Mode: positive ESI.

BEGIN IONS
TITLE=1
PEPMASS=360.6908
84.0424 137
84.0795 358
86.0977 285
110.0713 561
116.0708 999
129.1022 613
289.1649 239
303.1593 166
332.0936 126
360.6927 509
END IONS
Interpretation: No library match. No formula scored well. Fragments with one fitting formula: 116.0708 C5H10NO2+, 86.0977 C5H12N+, 84.0795 C5H10N+. It comes off at 1.1 min.

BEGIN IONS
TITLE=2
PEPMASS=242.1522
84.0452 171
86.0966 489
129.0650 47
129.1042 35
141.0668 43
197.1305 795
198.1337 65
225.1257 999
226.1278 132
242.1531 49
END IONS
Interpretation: The ion is C11H20N3O3+. This scan alone may not settle the call. It comes off at 1.1 min.

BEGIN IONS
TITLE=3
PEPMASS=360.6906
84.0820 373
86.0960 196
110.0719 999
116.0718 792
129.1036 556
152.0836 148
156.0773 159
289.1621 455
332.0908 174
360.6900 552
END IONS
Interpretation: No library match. No formula scored well. Fragments with one fitting formula: 129.1036 C6H13N2O+, 116.0718 C5H10NO2+, 86.0960 C5H12N+, 84.0820 C5H10N+. It comes off at 1.2 min.

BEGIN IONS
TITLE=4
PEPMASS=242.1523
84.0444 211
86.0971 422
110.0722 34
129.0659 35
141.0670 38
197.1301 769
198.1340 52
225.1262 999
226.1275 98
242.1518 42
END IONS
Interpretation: The ion is C11H20N3O3+. This scan alone may not settle the call. It comes off at 1.2 min.

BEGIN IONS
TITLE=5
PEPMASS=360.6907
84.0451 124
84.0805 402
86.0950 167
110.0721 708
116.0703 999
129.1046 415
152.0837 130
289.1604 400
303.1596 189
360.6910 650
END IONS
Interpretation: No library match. No formula scored well. Fragments with one fitting formula: 116.0703 C5H10NO2+, 86.0950 C5H12N+, 84.0805 C5H10N+, 84.0451 C4H6NO+. It comes off at 1.2 min.

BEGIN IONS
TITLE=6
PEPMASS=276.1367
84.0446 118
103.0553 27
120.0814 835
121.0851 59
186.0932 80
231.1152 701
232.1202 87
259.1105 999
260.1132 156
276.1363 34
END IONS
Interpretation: The ion is C14H18N3O3+. It comes off at 1.2 min.

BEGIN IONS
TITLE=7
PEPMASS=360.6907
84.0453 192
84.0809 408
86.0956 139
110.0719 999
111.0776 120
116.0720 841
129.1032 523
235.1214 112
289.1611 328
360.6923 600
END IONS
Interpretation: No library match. No formula scored well. Fragments with one fitting formula: 129.1032 C6H13N2O+, 86.0956 C5H12N+, 84.0809 C5H10N+, 84.0453 C4H6NO+. It comes off at 1.2 min.

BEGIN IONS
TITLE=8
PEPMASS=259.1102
84.0447 190 C4H6NO+
91.0556 190 C7H7+
110.0730 118
120.0822 999 C8H10N+
132.0848 192
136.0772 143
229.1576 170
231.1152 420
245.0934 355 C13H13N2O3+ (loss of CH2)
259.1076 113 precursor
END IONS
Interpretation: Ion formula probably C14H15N2O3+. This scan alone may not settle the call. Confidence 0.72. It comes off at 1.2 min.

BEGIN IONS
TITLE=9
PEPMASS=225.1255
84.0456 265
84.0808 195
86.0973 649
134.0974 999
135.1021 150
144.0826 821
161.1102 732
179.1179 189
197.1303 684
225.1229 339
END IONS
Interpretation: The ion is C11H17N2O3+. This scan alone may not settle the call. It comes off at 1.2 min.

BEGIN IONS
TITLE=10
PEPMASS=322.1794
86.0974 75 C5H12N+
110.0725 64
120.0815 999 C8H10N+
121.0847 43
219.1500 639 C13H19N2O+
220.1538 60
221.1595 32
223.1097 550
224.1097 75
247.1457 209 C14H19N2O2+ (loss of C2H5NO2)
END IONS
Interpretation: [M+H]+ of C16H23N3O4; probably Val-Phe-Gly, CC(C)C(N)C(=O)NC(Cc1ccccc1)C(=O)NCC(=O)O or a near isomer. Class: Polypeptides. Confidence 0.77. It comes off at 1.2 min.
Possible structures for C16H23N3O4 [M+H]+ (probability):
- Val-Phe-Gly, CC(C)C(N)C(=O)NC(Cc1ccccc1)C(=O)NCC(=O)O (0.77)
- something else (0.23)

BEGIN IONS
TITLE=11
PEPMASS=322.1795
120.0811 999 C8H10N+
121.0839 78
147.1168 21
219.1509 589 C13H19N2O+
220.1566 28
223.1094 574
224.1032 36
247.1485 128
320.1704 22
322.1837 39
END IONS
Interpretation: [M+H]+ of C16H23N3O4; probably Val-Phe-Gly, CC(C)C(N)C(=O)NC(Cc1ccccc1)C(=O)NCC(=O)O or a near isomer. Class: Polypeptides. Confidence 0.78. It comes off at 1.2 min.
Possible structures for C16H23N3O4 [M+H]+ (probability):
- Val-Phe-Gly, CC(C)C(N)C(=O)NC(Cc1ccccc1)C(=O)NCC(=O)O (0.78)
- something else (0.22)

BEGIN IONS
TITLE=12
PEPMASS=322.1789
103.0539 24
120.0811 999 C8H10N+
121.0863 71
195.1142 30
219.1510 723
220.1535 55
223.1092 683
224.1116 61
247.1463 175
322.1814 45
END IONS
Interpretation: [M+H]+ of C16H23N3O4; probably Val-Phe-Gly, CC(C)C(N)C(=O)NC(Cc1ccccc1)C(=O)NCC(=O)O or a near isomer. Class: Polypeptides. Confidence 0.79. It comes off at 1.2 min.
Possible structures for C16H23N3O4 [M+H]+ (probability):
- Val-Phe-Gly, CC(C)C(N)C(=O)NC(Cc1ccccc1)C(=O)NCC(=O)O (0.79)
- something else (0.21)

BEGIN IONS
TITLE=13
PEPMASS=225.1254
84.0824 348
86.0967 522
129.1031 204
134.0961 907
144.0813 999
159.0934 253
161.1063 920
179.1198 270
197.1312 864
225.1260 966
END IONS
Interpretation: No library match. Formula candidates: C11H17N2O3+, score 0.52. The first would be C11H16N2O3 as [M+H]+. If C11H17N2O3+: fragment formulas: 161.1063 C10H13N2+, 144.0813 C10H10N+, 134.0961 C9H12N+, 129.1031 C6H13N2O+, 86.0967 C5H12N+. Losses from the precursor: CO to 197.1312, CH2O2 to 179.1198. It comes off at 1.2 min.

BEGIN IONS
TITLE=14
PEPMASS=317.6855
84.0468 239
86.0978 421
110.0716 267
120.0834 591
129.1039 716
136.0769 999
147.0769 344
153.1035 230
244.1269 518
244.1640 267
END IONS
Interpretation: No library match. No formula scored well. Fragments with one fitting formula: 86.0978 C5H12N+. It comes off at 1.2 min.

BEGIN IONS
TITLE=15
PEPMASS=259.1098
84.0433 208 C4H6NO+
84.0799 121 C5H10N+
86.0967 240
91.0546 139 C7H7+
120.0801 999 C8H10N+
186.0939 117
188.0752 136
231.1171 315
245.0925 237 C13H13N2O3+ (loss of CH2)
259.1132 175
END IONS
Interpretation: Ion formula probably C14H15N2O3+. Confidence 0.64. It comes off at 1.2 min.

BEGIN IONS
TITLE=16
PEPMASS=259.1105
84.0441 282 C4H6NO+
86.0968 203
91.0548 179 C7H7+
107.0501 233 C7H7O+
120.0812 999 C8H10N+
130.0634 108 C9H8N+
136.0766 363 C8H10NO+
188.0717 155 C11H10NO2+ (loss of C3H5NO)
231.1141 312 C13H15N2O2+ (loss of CO)
245.0922 196 C13H13N2O3+ (loss of CH2)
END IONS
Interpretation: Ion formula probably C14H15N2O3+. This scan alone may not settle the call. Confidence 0.72. It comes off at 1.3 min.

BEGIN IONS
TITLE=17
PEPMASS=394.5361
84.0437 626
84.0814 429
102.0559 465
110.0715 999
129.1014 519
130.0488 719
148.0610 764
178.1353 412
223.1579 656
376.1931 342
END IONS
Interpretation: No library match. No formula scored well. Fragments with one fitting formula: 102.0559 C4H8NO2+, 84.0814 C5H10N+. It comes off at 1.3 min.

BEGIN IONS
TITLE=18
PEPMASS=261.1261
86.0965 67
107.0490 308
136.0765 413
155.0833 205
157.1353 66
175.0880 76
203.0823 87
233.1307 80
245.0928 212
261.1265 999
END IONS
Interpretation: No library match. Formula candidates: C11H21N2O3S+, score 0.24. Losses from the precursor: CO to 233.1307. Fragments with one fitting formula: 86.0965 C5H12N+. It comes off at 1.3 min.

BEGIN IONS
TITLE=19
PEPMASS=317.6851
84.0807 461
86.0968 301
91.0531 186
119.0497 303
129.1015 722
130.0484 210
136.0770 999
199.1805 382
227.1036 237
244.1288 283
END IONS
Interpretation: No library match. No formula scored well. Fragments with one fitting formula: 86.0968 C5H12N+, 84.0807 C5H10N+. It comes off at 1.3 min.

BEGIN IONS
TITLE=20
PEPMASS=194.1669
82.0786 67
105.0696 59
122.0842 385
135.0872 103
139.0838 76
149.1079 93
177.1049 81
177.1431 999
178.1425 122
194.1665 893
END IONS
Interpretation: The ion is C11H20N3+. This scan alone may not settle the call. It comes off at 1.3 min.

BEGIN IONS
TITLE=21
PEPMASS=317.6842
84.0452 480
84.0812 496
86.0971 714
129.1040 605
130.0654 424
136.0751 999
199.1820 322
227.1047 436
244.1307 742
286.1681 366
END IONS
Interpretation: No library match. No formula scored well. Fragments with one fitting formula: 86.0971 C5H12N+, 84.0812 C5H10N+, 84.0452 C4H6NO+. It comes off at 1.3 min.

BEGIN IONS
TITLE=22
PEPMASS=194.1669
121.0769 77 C7H9N2+ (loss of C4H11N)
122.0834 300
123.0925 60 C7H11N2+ (loss of C4H9N)
135.0936 93
136.1140 27
139.0881 42
177.1399 999 C11H17N2+ (loss of NH3)
178.1420 44
179.0529 28
194.1660 647 precursor
END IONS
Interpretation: Ion C11H20N3+, likely [M+H]+ of C11H19N3; structure open. This scan alone may not settle the call. Confidence 0.87. It comes off at 1.3 min.

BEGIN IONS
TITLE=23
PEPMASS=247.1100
120.0820 102 C8H10N+
129.0703 180 C10H9+
130.0657 252 C9H8N+
144.0805 122 C10H10N+
156.0823 999
170.0607 108 C11H8NO+ (loss of C2H7NO2)
174.0924 304 C11H12NO+ (loss of C2H3NO2)
188.0674 121
230.0813 236 C13H12NO3+ (loss of NH3)
247.1136 211
END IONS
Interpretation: Ion C13H15N2O3+, likely [M+H]+ of C13H14N2O3; structure open. Confidence 0.93. It comes off at 1.3 min.
Possible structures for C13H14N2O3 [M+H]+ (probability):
- O=C(O)C1Cc2c([nH]c3ccccc23)C(CO)N1 (0.38)
- 3-(2-acetyl-1H-indol-3-yl)-2-aminopropanoic acid, CC(=O)c1[nH]c2ccccc2c1CC(N)C(=O)O (0.04)
- 3-(3-acetylindol-3-yl)-2-aminopropanoic acid, CC(=O)C1(CC(N)C(=O)O)C=Nc2ccccc21 (0.03)
- something else (0.55)

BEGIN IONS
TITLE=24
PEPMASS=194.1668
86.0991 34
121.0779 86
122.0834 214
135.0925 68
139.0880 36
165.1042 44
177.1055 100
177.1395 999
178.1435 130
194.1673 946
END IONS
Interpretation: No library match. Formula candidates: C11H20N3+, score 0.53. The first would be C11H19N3 as [M+H]+. If C11H20N3+: fragment formulas: 177.1395 C11H17N2+, 135.0925 C8H11N2+. Losses from the precursor: NH3 to 177.1395. It comes off at 1.4 min.

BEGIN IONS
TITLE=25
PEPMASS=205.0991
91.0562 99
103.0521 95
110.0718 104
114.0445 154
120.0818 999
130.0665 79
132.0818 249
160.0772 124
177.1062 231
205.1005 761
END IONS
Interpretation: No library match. Formula candidates: C11H13N2O2+, score 0.21. Losses from the precursor: CH3NO to 160.0772. It comes off at 1.4 min.

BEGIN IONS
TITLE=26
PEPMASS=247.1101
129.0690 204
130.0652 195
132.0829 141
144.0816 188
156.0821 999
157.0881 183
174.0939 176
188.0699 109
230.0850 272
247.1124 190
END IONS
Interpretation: Ion C13H15N2O3+, likely [M+H]+ of C13H14N2O3; structure open. It comes off at 1.4 min.

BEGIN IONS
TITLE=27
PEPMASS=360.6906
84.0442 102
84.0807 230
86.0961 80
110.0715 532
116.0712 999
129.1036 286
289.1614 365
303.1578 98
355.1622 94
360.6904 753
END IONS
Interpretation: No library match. No formula scored well. Fragments with one fitting formula: 129.1036 C6H13N2O+, 116.0712 C5H10NO2+, 86.0961 C5H12N+, 84.0807 C5H10N+. It comes off at 1.4 min.

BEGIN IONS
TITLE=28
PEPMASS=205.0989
91.0569 100
103.0545 93 C8H7+
114.0400 56
120.0811 999 C8H10N+ (loss of C3H3NO2)
131.0491 127 C9H7O+ (loss of C2H6N2O)
132.0803 251 C9H10N+ (loss of C2H3NO2)
143.0744 73
148.0746 92 C9H10NO+ (loss of C2H3NO)
177.1060 264
205.0986 739 precursor
END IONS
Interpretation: Ion C11H13N2O2+, likely [M+H]+ of C11H12N2O2; structure open. This scan alone may not settle the call. Confidence 0.92. It comes off at 1.4 min.
Possible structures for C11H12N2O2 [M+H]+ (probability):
- O=C1CNC(=O)C(Cc2ccccc2)N1 (0.38)
- 5-benzyl-1,3-diazinane-4,6-dione, O=C1NCNC(=O)C1Cc1ccccc1 (0.03)
- something else (0.59)

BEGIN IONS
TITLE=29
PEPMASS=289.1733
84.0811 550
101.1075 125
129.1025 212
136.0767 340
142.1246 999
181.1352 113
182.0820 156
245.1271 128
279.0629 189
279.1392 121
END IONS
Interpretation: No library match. No formula scored well. Fragments with one fitting formula: 101.1075 C5H13N2+, 84.0811 C5H10N+. It comes off at 1.4 min.

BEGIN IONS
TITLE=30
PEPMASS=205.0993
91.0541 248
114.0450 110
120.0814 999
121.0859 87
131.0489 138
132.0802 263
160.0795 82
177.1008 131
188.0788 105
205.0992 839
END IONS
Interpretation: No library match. Formula candidates: C11H13N2O2+, score 0.23. Fragments with one fitting formula: 91.0541 C7H7+. It comes off at 1.4 min.

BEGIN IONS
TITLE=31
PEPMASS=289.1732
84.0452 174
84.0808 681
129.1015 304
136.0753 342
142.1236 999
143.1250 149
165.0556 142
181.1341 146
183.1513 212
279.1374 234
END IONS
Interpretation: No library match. Formula candidates: C13H25N2O5+, score 0.09. Fragments with one fitting formula: 142.1236 C8H16NO+, 84.0808 C5H10N+, 84.0452 C4H6NO+. It comes off at 1.4 min.

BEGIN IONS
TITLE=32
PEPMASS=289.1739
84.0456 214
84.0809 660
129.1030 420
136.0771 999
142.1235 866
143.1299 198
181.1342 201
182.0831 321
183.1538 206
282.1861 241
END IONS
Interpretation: Ion formula probably C13H25N2O5+. This ion alone may not settle the call. It comes off at 1.4 min.

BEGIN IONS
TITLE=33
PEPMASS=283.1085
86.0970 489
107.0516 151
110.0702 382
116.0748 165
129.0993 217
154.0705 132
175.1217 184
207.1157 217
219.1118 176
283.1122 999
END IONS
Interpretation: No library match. No formula scored well. Fragments with one fitting formula: 86.0970 C5H12N+. It comes off at 1.4 min.

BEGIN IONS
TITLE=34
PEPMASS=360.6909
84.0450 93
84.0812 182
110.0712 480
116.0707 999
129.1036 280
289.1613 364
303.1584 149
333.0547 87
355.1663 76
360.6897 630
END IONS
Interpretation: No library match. No formula scored well. Fragments with one fitting formula: 129.1036 C6H13N2O+, 116.0707 C5H10NO2+, 84.0812 C5H10N+, 84.0450 C4H6NO+. It comes off at 1.4 min.

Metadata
Organism: Escherichia coli
Acquired on: maXis 4G
Extract: solid-phase extraction, methanol eluate
Medium: tryptic soy broth
Material: culture supernatant
Data set: AMG Bloom Attack
